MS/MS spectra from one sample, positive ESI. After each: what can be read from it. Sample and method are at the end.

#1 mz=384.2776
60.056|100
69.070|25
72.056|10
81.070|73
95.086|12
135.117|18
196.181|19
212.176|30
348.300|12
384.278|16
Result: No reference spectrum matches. No confident formula. Low-mass fragments fit 95.086 C7H11+, 81.070 C6H9+, 69.070 C5H9+. RT 273 s.

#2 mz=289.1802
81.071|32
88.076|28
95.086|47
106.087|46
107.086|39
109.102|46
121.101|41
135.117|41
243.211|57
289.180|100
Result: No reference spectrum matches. No confident formula. Low-mass fragments fit 109.102 C8H13+, 107.086 C8H11+, 95.086 C7H11+, 88.076 C4H10NO+, 81.071 C6H9+. RT 262 s.

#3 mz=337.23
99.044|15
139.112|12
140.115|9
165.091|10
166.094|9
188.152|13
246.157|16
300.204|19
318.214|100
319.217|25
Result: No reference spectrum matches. No confident formula. Low-mass fragments fit 139.112 C9H15O+, 99.044 C5H7O2+. RT 298 s.

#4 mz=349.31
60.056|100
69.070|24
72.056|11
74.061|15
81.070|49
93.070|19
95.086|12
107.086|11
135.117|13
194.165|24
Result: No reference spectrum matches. No confident formula. Low-mass fragments fit 107.086 C8H11+, 95.086 C7H11+, 93.070 C7H9+, 81.070 C6H9+, 74.061 C3H8NO+, 69.070 C5H9+. RT 255 s.

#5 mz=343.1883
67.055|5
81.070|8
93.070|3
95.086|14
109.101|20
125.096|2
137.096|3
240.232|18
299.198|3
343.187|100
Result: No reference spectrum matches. No confident formula. Low-mass fragments fit 137.096 C9H13O+, 109.101 C8H13+, 95.086 C7H11+, 93.070 C7H9+, 81.070 C6H9+, 67.055 C5H7+. RT 300 s.

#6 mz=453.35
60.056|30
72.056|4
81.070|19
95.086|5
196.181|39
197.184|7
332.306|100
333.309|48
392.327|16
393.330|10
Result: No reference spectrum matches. No confident formula. Low-mass fragments fit 81.070 C6H9+. RT 287 s.

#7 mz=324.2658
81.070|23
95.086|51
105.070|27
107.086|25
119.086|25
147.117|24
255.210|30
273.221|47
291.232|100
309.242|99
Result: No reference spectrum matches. No confident formula. Low-mass fragments fit 147.117 C11H15+, 119.086 C9H11+, 107.086 C8H11+, 105.070 C8H9+, 95.086 C7H11+, 81.070 C6H9+. RT 306 s.

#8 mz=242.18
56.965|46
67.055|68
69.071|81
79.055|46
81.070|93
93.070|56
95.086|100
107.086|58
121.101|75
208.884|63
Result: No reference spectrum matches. No confident formula. RT 280 s.

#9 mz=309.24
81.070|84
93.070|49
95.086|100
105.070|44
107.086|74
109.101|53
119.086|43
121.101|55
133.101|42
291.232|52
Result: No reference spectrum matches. No confident formula. Low-mass fragments fit 109.101 C8H13+, 107.086 C8H11+, 105.070 C8H9+, 95.086 C7H11+, 93.070 C7H9+, 81.070 C6H9+. RT 306 s.

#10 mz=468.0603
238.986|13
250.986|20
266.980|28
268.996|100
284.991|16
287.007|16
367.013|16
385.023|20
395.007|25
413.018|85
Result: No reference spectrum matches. No confident formula. RT 245 s.

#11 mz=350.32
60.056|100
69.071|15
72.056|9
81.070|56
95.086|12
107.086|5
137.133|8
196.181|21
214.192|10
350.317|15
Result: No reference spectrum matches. No confident formula. Low-mass fragments fit 137.133 C10H17+, 95.086 C7H11+, 81.070 C6H9+, 69.071 C5H9+. RT 260 s.

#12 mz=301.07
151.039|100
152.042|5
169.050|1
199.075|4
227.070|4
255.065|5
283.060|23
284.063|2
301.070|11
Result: The ion at 151.039 would be the monomer if this is a proton-bound dimer. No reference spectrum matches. No confident formula. RT 277 s.

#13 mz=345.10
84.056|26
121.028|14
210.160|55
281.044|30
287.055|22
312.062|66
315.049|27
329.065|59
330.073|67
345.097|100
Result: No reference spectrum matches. No confident formula. Low-mass fragments fit 84.056 C3H6N3+. RT 272 s.

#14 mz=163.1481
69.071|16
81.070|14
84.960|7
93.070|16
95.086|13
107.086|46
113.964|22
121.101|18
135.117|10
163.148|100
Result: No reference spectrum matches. No confident formula. Low-mass fragments fit 107.086 C8H11+, 95.086 C7H11+, 93.070 C7H9+, 81.070 C6H9+, 69.071 C5H9+. RT 307 s.

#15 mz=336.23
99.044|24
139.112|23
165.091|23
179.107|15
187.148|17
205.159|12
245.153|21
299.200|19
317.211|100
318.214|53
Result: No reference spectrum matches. No confident formula. Low-mass fragments fit 99.044 C5H7O2+. RT 296 s.

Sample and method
Species: Euphorbiaceae
Instrument: Q-Exactive Plus
Preparation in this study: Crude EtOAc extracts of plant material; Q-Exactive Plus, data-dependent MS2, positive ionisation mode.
Sample: material: plant crude extract; method: Q-Exactive Plus, ddMS2, positive mode; extract: ethyl acetate; setting: New Caledonia
Title: New Caledonian Euphorbiaceae part1
